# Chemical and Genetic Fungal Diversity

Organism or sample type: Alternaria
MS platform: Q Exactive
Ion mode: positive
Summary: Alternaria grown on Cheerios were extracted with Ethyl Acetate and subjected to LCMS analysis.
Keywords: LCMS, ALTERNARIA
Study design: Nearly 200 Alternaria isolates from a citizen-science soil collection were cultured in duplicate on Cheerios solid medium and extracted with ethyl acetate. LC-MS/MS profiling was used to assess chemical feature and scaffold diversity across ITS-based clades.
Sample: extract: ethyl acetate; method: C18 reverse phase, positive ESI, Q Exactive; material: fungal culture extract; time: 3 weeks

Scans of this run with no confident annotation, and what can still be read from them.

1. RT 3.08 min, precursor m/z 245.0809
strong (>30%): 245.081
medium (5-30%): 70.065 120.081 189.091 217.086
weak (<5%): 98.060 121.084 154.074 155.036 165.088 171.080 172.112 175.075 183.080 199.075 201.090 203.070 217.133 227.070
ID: Precursor loses H2O to 227.070, CO to 217.086, CH2O2 to 199.075. Fragments with one fitting formula: 98.060 C5H8NO+, 70.065 C4H8N+. Possible markers: 70.065 (proline immonium).

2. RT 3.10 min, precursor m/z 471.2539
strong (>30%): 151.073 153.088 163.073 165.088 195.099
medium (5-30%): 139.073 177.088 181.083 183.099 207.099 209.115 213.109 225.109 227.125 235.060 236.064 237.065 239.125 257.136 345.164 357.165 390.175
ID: Unknown.

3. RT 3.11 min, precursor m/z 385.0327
strong (>30%): 385.033 [precursor]
medium (5-30%): 102.091 [C5H12NO+] 139.073 [C6H12NaO2+] 325.011 [C12H12Cl2N2NaO3+] 345.058
weak (<5%): 81.070 [C6H9+] 84.081 [C5H10N+] 87.044 97.028 [C5H5O2+] 123.117 [C9H15+] 134.060 [C8H8NO+] 151.072 [C7H12NaO2+] 202.107 [C9H16NO4+] 247.096 285.084 289.013 [C11H11Cl2N2O3+] 298.165 326.015
ID: Ion formula probably C14H16Cl2N2NaO5+. This ion alone may not settle the call. Estimated probability 0.71.

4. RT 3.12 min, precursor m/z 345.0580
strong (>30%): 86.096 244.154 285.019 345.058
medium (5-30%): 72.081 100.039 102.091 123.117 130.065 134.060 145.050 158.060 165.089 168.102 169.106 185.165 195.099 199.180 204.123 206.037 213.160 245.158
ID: Fragments with one fitting formula: 145.050 C6H9O4+, 130.065 C9H8N+, 123.117 C9H15+, 102.091 C5H12NO+, 100.039 C4H6NO2+, 86.096 C5H12N+, 72.081 C4H10N+. Possible markers: 130.065 (indole methylene), 86.096 (leucine or isoleucine immonium).

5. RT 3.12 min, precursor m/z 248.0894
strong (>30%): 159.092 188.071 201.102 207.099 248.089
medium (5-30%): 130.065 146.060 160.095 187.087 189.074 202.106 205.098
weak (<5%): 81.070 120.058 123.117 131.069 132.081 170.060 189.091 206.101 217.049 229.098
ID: Ion formula probably C11H15NNaO4+. This scan alone may not settle the call.

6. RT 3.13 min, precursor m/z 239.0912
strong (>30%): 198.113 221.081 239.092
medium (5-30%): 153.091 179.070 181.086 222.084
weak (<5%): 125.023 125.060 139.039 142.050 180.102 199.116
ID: Ion C12H15O5+, likely [M+H]+ of C12H14O5; structure open.

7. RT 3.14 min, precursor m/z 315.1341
strong (>30%): 283.108 [C16H15N2O3+]
medium (5-30%): 120.081 [C8H10N+] 121.084 149.060 [C9H9O2+] 156.138 211.087 [C13H11N2O+] 239.082 [C14H11N2O2+] 247.086 [C16H11N2O+] 284.111 315.138
weak (<5%): 81.070 85.081 102.092 [C5H12NO+] 123.117 [C9H15+]
ID: Ion formula probably C17H19N2O4+. Estimated probability 0.72.

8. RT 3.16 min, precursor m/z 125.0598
strong (>30%): 79.054 [C6H7+] 81.070 [C6H9+] 84.960 97.029 [C5H5O2+] 97.065 [C6H9O+] 125.060 [precursor]
medium (5-30%): 55.018 [C3H3O+] 55.055 [C4H7+] 67.054 [C5H7+] 69.034 [C4H5O+] 69.070 [C5H9+] 71.013 [C3H3O2+] 80.049 82.065 82.073 83.049 [C5H7O+] 96.044 98.060 102.970 107.049 [C7H7O+] 107.086 108.044
ID: Ion C7H9O2+, likely [M+H]+ of C7H8O2; structure open. Estimated probability 0.75.

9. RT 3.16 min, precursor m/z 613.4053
strong (>30%): 116.107 [C6H14NO+] 613.405 [precursor]
medium (5-30%): 84.081 [C5H10N+] 123.117 [C9H15+] 142.123 [C8H16NO+] 216.123 [C10H18NO4+] 298.201 [C16H28NO4+]
weak (<5%): 81.070 [C6H9+] 117.110 166.159 198.185 399.285
ID: Ion C32H57N2O9+, likely [M+H]+ of C32H56N2O9; structure open. Estimated probability 0.78.

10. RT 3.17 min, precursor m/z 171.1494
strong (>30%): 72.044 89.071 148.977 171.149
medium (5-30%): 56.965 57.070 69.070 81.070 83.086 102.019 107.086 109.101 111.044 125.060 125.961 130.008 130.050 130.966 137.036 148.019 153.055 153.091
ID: Ion formula probably C9H19N2O+.

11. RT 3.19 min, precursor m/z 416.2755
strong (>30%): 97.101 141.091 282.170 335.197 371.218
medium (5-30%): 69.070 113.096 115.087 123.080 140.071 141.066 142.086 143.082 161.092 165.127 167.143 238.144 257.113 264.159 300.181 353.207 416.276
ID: Precursor loses C2H7N to 371.218. Formula candidates: C20H38N3O6+, score 0.53. The first would be C20H37N3O6 as [M+H]+. Under C20H38N3O6+: fragment formulas: 371.218 C18H31N2O6+, 353.207 C18H29N2O5+, 335.197 C18H27N2O4+, 300.181 C15H26NO5+, 282.170 C15H24NO4+, 257.113 C11H17N2O5+, 238.144 C13H20NO3+, 167.143 C11H19O+, 165.127 C11H17O+, 161.092 C6H13N2O3+, 143.082 C6H11N2O2+, 142.086 C7H12NO2+, 141.091 C8H13O2+, 141.066 C6H9N2O2+, 140.071 C7H10NO2+, 123.080 C8H11O+, 115.087 C5H11N2O+, 113.096 C7H13O+, 97.101 C7H13+, 69.070 C5H9+.

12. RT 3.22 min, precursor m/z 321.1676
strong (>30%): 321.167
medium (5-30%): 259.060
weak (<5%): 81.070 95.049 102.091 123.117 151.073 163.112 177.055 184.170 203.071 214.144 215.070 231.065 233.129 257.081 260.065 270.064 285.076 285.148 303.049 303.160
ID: Ion formula probably C16H26NaO5+. This scan alone may not settle the call.

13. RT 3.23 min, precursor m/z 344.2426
strong (>30%): 244.155 [C12H22NO4+] 344.243 [precursor]
medium (5-30%): 72.081 [C4H10N+] 86.097 [C5H12N+] 101.023 [C4H5O3+] 102.091 [C5H12NO+] 123.117 [C9H15+] 145.050 [C6H9O4+] 185.165 204.123 [C9H18NO4+] 245.158 321.056 327.196
weak (<5%): 85.065 [C5H9O+] 109.101 [C8H13+] 141.066 145.101 [C11H13+] 177.089 187.097 [C9H15O4+] 202.107 [C9H16NO4+] 213.160 303.045
ID: Ion C18H34NO5+, likely [M+H]+ of C18H33NO5; structure open. This scan alone may not settle the call. Estimated probability 0.80.

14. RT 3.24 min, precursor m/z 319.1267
strong (>30%): 163.073 [C8H12NaO2+] 206.042 [C8H9NNaO4+] 319.126 [precursor]
medium (5-30%): 86.096 [C5H12N+] 132.081 [C9H10N+] 144.081 [C10H10N+] 159.092 [C10H11N2+] 161.096 179.107 [C11H15O2+] 181.083 [C8H14NaO3+] 188.032 [C8H7NNaO3+] 195.099 [C9H16NaO3+] 225.109 [C10H18NaO4+] 233.081 [C13H13O4+] 256.027 259.058 [C12H12NaO5+] 272.080 274.038 279.042 300.095 301.116 [C14H18N2NaO4+] 301.151
ID: Ion C14H20N2NaO5+, likely [M+Na]+ of C14H20N2O5; structure open. This scan alone may not settle the call. Estimated probability 0.72.

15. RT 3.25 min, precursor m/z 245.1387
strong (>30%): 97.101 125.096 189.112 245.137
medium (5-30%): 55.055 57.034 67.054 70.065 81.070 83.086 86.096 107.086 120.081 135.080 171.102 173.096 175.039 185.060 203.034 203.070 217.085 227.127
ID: Precursor loses H2O to 227.127, C6H10O5 to 83.086. Fragments with one fitting formula: 171.102 C9H15O3+, 125.096 C8H13O+, 120.081 C8H10N+, 107.086 C8H11+, 97.101 C7H13+, 86.096 C5H12N+, 83.086 C6H11+, 81.070 C6H9+, 70.065 C4H8N+, 67.054 C5H7+, 57.034 C3H5O+, 55.055 C4H7+. Possible markers: 120.081 (phenylalanine immonium), 70.065 (proline immonium).

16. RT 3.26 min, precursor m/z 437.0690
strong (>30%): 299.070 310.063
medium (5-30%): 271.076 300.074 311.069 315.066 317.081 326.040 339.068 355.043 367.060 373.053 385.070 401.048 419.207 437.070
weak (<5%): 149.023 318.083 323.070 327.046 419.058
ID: Precursor loses 2 H2O to 401.048. Formula candidates: C15H21N2O9S2+, score 0.08.

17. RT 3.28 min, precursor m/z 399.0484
strong (>30%): 339.027 [C13H14Cl2N2NaO3+] 399.049 [precursor]
weak (<5%): 299.101 303.030 [C12H13Cl2N2O3+] 340.031 357.094
ID: Ion C15H18Cl2N2NaO5+, likely [M+Na]+ of C15H18Cl2N2O5; structure open. This ion alone may not settle the call. Estimated probability 0.72.

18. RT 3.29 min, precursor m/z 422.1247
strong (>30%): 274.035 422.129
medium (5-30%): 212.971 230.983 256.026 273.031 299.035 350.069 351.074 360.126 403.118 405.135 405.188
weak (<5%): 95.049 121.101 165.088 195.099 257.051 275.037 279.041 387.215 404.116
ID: Fragments with one fitting formula: 121.101 C9H13+, 95.049 C6H7O+.

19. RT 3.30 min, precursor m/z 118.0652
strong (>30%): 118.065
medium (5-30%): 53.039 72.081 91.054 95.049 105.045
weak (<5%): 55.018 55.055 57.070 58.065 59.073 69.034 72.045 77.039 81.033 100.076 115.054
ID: Ion formula probably C8H8N+.

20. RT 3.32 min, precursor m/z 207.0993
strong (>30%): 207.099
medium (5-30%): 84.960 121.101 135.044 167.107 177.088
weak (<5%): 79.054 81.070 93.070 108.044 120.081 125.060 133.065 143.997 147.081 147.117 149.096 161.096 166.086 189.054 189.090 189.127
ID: Precursor loses CH2O to 177.088. Fragments with one fitting formula: 125.060 C7H9O2+, 121.101 C9H13+, 93.070 C7H9+, 81.070 C6H9+, 79.054 C6H7+. Formula candidates: C10H16NaO3+, score 0.14.

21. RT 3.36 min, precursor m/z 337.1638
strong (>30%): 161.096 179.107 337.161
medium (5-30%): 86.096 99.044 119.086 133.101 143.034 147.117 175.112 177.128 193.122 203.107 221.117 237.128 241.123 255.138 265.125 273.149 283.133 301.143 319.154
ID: Precursor loses H2O to 319.154, 2 H2O to 301.143, 3 H2O to 283.133, C6H10O5 to 175.112. Fragments with one fitting formula: 147.117 C11H15+, 143.034 C6H7O4+, 133.101 C10H13+, 119.086 C9H11+, 99.044 C5H7O2+, 86.096 C5H12N+. Possible markers: 86.096 (leucine or isoleucine immonium).

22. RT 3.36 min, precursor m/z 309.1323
strong (>30%): 81.070 [C6H9+] 99.081 [C6H11O+] 123.044 [C7H7O2+]
medium (5-30%): 95.086 [C7H11+] 123.080 [C8H11O+] 141.091 [C8H13O2+] 167.034 [C8H7O4+] 169.050 [C8H9O4+] 193.050 [C10H9O4+] 195.029 [C9H7O5+] 286.087 309.131 [precursor]
weak (<5%): 55.055 100.084 151.039 [C8H7O3+] 159.102 269.069 287.081
ID: Tentatively 11-Hydroxycurvularin, CC1CCCC(O)CC(=O)c2c(O)cc(O)cc2CC(=O)O1 (C16H20O6, [M+H]+). Estimated probability 0.68.
Structure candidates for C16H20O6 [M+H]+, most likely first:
11-Hydroxycurvularin, CC1CCCC(O)CC(=O)c2c(O)cc(O)cc2CC(=O)O1: 68%
Curvulone C, CC1CCCC(CC(=O)c2c(O)cc(O)cc2CC(=O)O)O1: 9%
Sumalactone D, CC(O)C1CCCCC(=O)c2c(O)cc(O)cc2CC(=O)O1: 4%
not listed: 19%
